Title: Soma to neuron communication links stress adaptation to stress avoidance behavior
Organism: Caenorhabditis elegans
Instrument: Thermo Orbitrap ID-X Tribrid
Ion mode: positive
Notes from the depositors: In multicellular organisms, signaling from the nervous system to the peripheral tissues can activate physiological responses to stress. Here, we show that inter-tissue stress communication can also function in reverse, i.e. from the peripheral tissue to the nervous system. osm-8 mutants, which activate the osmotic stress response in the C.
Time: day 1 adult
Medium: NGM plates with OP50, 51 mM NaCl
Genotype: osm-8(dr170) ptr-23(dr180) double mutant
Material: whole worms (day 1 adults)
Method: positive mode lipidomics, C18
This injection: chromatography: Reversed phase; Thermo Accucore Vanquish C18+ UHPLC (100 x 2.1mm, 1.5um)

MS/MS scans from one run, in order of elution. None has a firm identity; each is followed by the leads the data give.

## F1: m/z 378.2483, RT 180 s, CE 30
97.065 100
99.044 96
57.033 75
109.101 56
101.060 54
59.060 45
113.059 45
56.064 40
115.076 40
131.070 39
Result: Composition C18H36NO7+; not identified further. This scan alone may not settle the call. The spectrum may be mixed.
Peak formulas, by exact mass: 57.033 C3H5O+; 97.065 C6H9O+; 99.044 C5H7O2+; 101.060 C5H9O2+; 109.101 C8H13+; 113.059 C6H9O2+; 131.070 C6H11O3+

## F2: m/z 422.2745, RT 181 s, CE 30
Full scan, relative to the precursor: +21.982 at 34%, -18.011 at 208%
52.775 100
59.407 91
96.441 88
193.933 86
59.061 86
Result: Ion formula probably C20H40NO8+. Another ion of the same compound would help confirm this. Much of the strong signal is not assigned to this ion.

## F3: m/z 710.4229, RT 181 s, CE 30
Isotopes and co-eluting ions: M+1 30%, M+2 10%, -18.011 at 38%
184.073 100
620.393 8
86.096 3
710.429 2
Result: [M+H]+ of C34H64NO12P; a weak lead is CCCCCOC(=O)CCCCCCC(=O)OCC(COP(=O)([O-])OCC[N+](C)(C)C)OC(=O)CCCCCCC(=O)OCCCCC or something close to it. Class: Glycerophospholipids.
Chance of each structure for C34H64NO12P [M+H]+: CCCCCOC(=O)CCCCCCC(=O)OCC(COP(=O)([O-])OCC[N+](C)(C)C)OC(=O)CCCCCCC(=O)OCCCCC: 26%; CCCCCCCCOC(=O)CCCCCCCC(=O)OCC(COP(=O)([O-])OCC[N+](C)(C)C)OC(=O)CCCCCCCC(=O)O (in silico): 3%; something else: 71%
Peak formulas, by exact mass: 184.073 C5H15NO4P+; 710.429 C34H65NO12P+ precursor

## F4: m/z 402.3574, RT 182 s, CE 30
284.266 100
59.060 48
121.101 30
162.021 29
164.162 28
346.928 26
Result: Composition C23H48NO4+; not identified further. This scan alone may not settle the call. Much of the strong signal is not assigned to this ion. The spectrum may be mixed.

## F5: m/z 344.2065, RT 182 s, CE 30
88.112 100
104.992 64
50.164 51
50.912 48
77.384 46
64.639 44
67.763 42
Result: Ion formula probably C17H30NO6+. This scan alone may not settle the call. Much of the strong signal is not assigned to this ion. The spectrum may be mixed.

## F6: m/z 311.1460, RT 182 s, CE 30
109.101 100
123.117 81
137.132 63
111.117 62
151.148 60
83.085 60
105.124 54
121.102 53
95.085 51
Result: Ion formula probably C14H24NaO6+. Another ion of the same compound would help confirm this. The spectrum may be mixed.
Peak formulas, by exact mass: 83.085 C6H11+; 95.085 C7H11+; 109.101 C8H13+; 111.117 C8H15+; 121.102 C9H13+ loss of C5H11NaO6; 123.117 C9H15+ loss of C5H9NaO6; 137.132 C10H17+ loss of C4H7NaO6; 151.148 C11H19+ loss of C3H5NaO6

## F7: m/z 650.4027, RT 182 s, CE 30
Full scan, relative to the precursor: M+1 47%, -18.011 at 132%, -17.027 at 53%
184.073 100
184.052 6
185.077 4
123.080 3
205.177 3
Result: Ion formula probably C32H61NO10P+. This scan alone may not settle the call.
Peak formulas, by exact mass: 184.073 C5H15NO4P+

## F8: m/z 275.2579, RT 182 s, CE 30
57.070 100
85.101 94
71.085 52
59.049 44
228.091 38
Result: Ion C16H35O3+, likely [M+H]+ of C16H34O3; structure open. The spectrum may be mixed.
Chance of each structure for C16H34O3 [M+H]+: 2-(2-dodecoxyethoxy)ethanol, CCCCCCCCCCCCOCCOCCO: 18%; 6-(6-hydroxy-5,5-dimethylhexoxy)-2,2-dimethylhexan-1-ol, CC(C)(CO)CCCCOCCCCC(C)(C)CO: 4%; something else: 78%
Peak formulas, by exact mass: 57.070 C4H9+; 59.049 C3H7O+; 71.085 C5H11+; 85.101 C6H13+ loss of C10H22O3

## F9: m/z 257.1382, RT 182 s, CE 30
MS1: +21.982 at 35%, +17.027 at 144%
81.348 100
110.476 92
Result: Ion formula probably C13H21O5+. Another ion of the same compound would help confirm this. Much of the strong signal is not assigned to this ion.

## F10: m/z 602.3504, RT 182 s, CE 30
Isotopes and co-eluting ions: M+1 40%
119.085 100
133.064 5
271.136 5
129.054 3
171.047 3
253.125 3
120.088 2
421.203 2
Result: Formula candidates: C34H52NO6S+, score 0.75. Under C34H52NO6S+: fragment formulas: 271.136 C14H23O3S+, 133.064 C9H9O+, 119.085 C9H11+.

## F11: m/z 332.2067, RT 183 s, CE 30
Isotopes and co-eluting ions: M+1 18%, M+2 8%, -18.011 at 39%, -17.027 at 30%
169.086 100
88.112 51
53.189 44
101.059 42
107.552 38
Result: Ion formula probably C16H30NO6+. This scan alone may not settle the call.
Peak formulas, by exact mass: 88.112 C5H14N+; 101.059 C5H9O2+; 169.086 C9H13O3+ loss of C7H17NO3

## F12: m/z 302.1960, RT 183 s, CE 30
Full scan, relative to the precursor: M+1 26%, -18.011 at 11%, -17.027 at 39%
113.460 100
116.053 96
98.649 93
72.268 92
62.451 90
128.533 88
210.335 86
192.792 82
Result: Ion formula probably C15H28NO5+. This scan alone may not settle the call. Much of the strong signal is not assigned to this ion.

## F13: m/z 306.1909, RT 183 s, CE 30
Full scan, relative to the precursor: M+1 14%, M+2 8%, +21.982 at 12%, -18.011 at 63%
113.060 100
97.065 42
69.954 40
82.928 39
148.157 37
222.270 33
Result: Ion formula probably C14H28NO6+. Much of the strong signal is not assigned to this ion.

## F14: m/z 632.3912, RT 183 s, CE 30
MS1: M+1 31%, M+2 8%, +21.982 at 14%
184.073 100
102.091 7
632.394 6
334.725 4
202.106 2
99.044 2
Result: Composition C32H59NO9P+; not identified further. This scan alone may not settle the call.
Peak formulas, by exact mass: 102.091 C5H12NO+; 184.073 C5H15NO4P+; 632.394 C32H59NO9P+ precursor

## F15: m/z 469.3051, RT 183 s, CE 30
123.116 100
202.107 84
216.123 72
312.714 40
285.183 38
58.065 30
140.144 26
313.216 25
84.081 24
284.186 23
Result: Fragments with one fitting formula: 123.116 C9H15+, 84.081 C5H10N+, 58.065 C3H8N+. The spectrum may be mixed.
